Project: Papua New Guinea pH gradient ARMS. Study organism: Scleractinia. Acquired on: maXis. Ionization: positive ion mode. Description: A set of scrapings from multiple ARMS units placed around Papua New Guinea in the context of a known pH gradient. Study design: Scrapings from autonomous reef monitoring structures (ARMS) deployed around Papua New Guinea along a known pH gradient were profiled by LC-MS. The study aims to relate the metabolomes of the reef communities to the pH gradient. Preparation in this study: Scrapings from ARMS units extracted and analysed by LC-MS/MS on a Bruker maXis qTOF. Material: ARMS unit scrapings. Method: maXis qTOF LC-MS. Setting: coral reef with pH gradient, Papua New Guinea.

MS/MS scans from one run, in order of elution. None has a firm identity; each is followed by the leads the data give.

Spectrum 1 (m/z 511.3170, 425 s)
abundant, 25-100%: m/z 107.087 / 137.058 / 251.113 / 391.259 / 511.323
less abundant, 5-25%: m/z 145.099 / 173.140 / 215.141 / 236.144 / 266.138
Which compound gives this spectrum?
Best ion formula, uncertain: C30H48KO4+. This ion alone may not settle the call.

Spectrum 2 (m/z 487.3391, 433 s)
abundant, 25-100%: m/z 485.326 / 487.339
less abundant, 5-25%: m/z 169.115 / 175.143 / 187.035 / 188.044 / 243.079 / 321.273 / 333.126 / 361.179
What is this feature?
Best ion formula, uncertain: C28H48NaO5+. This ion alone may not settle the call.

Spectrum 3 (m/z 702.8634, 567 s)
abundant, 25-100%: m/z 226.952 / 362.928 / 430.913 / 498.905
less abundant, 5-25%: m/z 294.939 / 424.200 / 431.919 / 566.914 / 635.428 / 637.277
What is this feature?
Reads as salt cluster ion (C7H14O21P2Na9+). A better scan would help confirm this. Estimated probability 0.74.
